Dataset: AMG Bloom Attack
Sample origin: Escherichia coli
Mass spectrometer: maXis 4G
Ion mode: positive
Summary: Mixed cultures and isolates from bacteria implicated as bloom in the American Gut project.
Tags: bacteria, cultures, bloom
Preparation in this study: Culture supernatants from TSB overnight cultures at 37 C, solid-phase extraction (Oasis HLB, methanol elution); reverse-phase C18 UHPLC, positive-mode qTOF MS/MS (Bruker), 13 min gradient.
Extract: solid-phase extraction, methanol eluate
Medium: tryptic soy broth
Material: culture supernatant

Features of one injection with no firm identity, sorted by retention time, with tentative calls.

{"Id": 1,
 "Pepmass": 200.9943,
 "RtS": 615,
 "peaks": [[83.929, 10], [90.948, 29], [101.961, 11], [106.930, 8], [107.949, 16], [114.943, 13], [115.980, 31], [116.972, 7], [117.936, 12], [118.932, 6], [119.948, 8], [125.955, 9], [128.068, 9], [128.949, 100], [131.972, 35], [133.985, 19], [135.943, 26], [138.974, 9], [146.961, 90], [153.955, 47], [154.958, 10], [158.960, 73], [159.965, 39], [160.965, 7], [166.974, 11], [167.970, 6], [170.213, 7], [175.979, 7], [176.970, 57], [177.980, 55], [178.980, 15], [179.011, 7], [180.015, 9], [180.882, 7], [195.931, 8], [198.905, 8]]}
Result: Reads as inorganic or metal-containing ion. A better scan would help confirm this.

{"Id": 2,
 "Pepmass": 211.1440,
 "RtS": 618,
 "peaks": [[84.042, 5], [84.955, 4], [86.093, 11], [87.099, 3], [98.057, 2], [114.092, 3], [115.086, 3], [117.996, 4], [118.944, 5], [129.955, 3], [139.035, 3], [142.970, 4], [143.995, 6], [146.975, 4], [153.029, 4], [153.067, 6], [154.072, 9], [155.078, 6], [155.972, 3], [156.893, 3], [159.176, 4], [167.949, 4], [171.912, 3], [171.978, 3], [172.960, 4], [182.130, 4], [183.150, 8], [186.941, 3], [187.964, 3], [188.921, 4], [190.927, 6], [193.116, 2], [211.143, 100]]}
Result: Ion formula probably C11H19N2O2+.

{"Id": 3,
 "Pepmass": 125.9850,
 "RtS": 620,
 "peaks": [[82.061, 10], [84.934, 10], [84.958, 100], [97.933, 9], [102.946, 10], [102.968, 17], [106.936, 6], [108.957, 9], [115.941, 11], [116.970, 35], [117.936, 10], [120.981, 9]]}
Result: Reads as inorganic or metal-containing ion.

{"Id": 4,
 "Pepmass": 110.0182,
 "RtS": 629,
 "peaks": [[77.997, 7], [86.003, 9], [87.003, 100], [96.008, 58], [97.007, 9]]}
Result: Likely magnesium adduct ion: MgC2H7O2Na+.

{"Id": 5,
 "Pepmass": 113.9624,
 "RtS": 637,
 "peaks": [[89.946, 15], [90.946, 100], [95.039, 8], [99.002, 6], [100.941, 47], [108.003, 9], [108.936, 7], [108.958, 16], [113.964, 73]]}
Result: Likely iron adduct ion: FeC2H4NO+. A better scan would help confirm this.

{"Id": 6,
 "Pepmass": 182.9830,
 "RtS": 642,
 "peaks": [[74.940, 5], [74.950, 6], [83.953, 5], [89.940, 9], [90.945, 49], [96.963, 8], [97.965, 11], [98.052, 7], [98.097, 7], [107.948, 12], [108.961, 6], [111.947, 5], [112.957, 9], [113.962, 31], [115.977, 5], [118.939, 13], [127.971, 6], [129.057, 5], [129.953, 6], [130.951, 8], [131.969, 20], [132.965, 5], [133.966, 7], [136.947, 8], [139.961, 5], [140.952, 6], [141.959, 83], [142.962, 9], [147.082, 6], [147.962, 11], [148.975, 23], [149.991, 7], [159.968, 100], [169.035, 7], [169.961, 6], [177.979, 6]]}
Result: Reads as inorganic or metal-containing ion.

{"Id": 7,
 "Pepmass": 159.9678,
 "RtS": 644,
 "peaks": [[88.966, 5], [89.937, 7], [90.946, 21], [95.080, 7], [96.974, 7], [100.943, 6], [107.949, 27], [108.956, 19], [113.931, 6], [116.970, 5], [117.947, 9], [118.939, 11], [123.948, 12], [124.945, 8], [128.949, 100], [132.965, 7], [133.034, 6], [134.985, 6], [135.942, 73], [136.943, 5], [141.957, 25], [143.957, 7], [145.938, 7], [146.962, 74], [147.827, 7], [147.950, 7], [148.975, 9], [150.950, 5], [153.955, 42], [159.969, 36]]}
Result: Reads as inorganic or metal-containing ion.

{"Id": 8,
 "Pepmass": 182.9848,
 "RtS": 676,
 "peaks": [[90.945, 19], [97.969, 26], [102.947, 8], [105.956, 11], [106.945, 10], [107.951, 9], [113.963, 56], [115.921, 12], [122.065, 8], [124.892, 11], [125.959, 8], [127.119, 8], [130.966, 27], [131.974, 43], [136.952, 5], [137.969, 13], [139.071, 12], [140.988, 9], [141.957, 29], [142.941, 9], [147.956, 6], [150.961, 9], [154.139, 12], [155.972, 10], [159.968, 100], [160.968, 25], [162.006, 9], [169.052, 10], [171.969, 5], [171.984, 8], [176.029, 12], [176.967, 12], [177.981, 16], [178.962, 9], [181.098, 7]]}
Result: Reads as inorganic or metal-containing ion. A better scan would help confirm this.
